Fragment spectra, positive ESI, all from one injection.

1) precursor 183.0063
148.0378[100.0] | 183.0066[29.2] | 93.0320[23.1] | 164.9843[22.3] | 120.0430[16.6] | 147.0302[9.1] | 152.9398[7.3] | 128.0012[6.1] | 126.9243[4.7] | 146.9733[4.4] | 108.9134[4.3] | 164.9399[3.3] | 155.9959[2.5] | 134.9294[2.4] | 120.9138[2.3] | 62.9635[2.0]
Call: Best ion formula, uncertain: C6H4ClN4O+. Observed at 1.8 min.

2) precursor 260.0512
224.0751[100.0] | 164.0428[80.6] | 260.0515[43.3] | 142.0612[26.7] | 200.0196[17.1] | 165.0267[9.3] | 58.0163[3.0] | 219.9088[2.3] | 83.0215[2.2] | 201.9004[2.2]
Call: Losses from the precursor: HCl to 224.0751. Low-mass fragments fit 142.0612 C5H8N3O2+. Observed at 2.3 min.

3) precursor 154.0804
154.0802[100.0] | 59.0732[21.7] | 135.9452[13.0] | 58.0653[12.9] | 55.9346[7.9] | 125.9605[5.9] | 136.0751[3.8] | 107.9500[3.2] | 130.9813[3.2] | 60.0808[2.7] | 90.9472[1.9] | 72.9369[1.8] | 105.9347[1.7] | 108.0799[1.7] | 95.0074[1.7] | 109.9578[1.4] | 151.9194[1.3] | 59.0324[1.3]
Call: Unknown. Observed at 2.1 min.

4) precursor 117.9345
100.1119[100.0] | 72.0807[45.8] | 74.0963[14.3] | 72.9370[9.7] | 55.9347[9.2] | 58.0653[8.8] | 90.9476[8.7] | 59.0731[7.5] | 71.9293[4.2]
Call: No annotation. Observed at 2.4 min.

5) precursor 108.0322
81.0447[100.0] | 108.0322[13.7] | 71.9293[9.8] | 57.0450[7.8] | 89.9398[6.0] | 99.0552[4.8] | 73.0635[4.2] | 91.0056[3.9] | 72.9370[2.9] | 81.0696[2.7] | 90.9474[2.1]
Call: Low-mass fragments fit 57.0450 C2H5N2+. Observed at 2.3 min.

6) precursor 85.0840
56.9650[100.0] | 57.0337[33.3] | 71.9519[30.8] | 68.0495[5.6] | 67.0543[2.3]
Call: Composition C5H10N+; not identified further. The selected precursor is its M+1 isotope peak. Observed at 2.4 min.

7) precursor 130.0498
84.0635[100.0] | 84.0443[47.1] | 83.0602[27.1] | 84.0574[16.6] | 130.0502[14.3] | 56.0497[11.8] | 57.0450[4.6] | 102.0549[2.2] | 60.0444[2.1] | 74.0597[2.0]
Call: Losses from the precursor: CH2O2 to 84.0443, C2H2O3 to 56.0497. Fragments: 84.0443 C4H6NO+, 56.0497 C3H6N+. Best ion formula, uncertain: C5H8NO3+. Observed at 1.8 min.

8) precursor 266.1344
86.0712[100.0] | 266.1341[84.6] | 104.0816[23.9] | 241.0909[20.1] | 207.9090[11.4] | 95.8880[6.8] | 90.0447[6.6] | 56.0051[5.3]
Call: Losses from the precursor: C6H10O5 to 104.0816, C6H12O6 to 86.0712. Low-mass fragments fit 104.0816 C3H10N3O+, 86.0712 C3H8N3+. Candidate ion formulas, none certain: C9H20N3O6+ (49% of fragment height). Observed at 2.3 min.

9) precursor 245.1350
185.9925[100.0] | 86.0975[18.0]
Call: Best ion formula, uncertain: C8H17N6O3+. This ion alone may not settle the call. Some main peaks are unassigned, so the spectrum may be mixed. Observed at 1.9 min.

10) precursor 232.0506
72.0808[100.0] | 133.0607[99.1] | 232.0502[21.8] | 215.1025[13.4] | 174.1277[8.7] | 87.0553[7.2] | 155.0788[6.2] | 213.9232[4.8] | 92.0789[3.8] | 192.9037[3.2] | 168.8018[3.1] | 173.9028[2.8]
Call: Low-mass fragments fit 87.0553 C3H7N2O+. Observed at 2.4 min.

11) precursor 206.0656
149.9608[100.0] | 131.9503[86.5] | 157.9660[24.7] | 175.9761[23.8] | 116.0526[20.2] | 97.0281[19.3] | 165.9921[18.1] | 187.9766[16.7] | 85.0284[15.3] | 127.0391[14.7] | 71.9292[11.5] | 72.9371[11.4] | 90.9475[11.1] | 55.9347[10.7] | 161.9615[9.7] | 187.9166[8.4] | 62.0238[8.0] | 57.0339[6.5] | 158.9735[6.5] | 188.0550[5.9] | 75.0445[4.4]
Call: Best ion formula, uncertain: C7H12NO6+. This ion alone may not settle the call. Some main peaks are unassigned, so the spectrum may be mixed. Observed at 1.8 min.

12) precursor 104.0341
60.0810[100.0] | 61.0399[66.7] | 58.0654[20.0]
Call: Composition C3H6NO3+; not identified further. A better scan would help confirm this. Observed at 2.2 min.

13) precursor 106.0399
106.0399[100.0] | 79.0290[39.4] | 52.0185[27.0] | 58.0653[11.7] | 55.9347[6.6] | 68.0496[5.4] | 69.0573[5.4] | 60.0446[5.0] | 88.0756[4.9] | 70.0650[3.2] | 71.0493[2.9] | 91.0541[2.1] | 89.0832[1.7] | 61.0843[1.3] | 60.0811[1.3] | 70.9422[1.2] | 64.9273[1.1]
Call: Losses from the precursor: HCN to 79.0290. Fragment formulas: 79.0290 C4H3N2+, 52.0185 C3H2N+. C5H4N3+; most likely C5H3N3 as [M+H]+. No structure assigned. Observed at 1.8 min.
Ranked candidates for C5H3N3 [M+H]+: Pyrazinecarbonitrile, N#Cc1cnccn1 (0.36) | none of these (0.64)

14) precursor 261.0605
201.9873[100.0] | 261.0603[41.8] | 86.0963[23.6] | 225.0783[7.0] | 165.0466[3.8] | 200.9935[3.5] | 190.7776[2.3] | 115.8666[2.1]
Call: Losses from the precursor: C3H9N to 201.9873. Observed at 2.3 min.

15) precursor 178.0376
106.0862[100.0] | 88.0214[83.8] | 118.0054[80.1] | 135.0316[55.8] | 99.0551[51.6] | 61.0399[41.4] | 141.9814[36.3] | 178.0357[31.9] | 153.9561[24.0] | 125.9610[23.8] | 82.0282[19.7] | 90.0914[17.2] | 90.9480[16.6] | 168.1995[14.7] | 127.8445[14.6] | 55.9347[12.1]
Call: Losses from the precursor: HNCO to 135.0316. Best ion formula, uncertain: C5H9ClN3O2+. This ion alone may not settle the call. Observed at 2.3 min.

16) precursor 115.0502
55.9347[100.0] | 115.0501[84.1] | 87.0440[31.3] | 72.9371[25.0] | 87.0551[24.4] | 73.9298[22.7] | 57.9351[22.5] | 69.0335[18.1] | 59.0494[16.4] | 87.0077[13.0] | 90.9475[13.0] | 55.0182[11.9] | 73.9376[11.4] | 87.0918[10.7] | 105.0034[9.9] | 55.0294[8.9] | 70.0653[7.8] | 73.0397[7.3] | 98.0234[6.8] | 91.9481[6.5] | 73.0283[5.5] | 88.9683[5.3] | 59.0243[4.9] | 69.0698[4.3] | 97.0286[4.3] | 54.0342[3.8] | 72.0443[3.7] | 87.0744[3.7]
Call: Losses from the precursor: CO to 87.0551. C4H7N2O2+; most likely C4H6N2O2 as [M+H]+. No structure assigned. Observed at 2.2 min.

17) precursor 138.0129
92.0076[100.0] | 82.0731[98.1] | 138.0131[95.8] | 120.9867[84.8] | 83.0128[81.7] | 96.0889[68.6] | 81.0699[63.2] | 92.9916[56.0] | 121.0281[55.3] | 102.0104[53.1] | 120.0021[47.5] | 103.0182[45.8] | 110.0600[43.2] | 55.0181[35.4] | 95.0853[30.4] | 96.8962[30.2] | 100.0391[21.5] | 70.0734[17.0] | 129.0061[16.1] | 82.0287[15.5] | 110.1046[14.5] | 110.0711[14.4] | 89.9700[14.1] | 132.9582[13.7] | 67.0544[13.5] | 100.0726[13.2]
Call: Losses from the precursor: NH3 to 120.9867, H2O to 120.0021, CH3NO to 92.9916, CH2O2 to 92.0076. Observed at 2.3 min.

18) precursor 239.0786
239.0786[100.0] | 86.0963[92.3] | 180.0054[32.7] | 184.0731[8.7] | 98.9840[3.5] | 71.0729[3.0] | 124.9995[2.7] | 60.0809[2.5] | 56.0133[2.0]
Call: Losses from the precursor: C3H9N to 180.0054. Low-mass fragments fit 86.0963 C5H12N+. Candidate ion formulas, none certain: C12H12N2NaO2+ (100% of fragment height). Observed at 2.2 min.

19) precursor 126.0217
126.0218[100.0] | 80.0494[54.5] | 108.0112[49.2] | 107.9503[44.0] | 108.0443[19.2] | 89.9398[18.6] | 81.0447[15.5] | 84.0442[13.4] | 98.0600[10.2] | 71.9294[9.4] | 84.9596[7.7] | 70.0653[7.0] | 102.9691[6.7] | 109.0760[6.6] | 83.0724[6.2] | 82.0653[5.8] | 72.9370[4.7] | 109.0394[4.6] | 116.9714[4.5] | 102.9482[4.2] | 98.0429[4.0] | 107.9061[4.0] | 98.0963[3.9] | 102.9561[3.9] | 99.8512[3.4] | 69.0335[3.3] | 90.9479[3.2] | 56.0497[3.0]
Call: Losses from the precursor: H2O to 108.0112. Composition C2H8NO3S+; not identified further. Observed at 2.3 min.

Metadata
Organism or sample type: Homo sapiens
Material: serum
Method: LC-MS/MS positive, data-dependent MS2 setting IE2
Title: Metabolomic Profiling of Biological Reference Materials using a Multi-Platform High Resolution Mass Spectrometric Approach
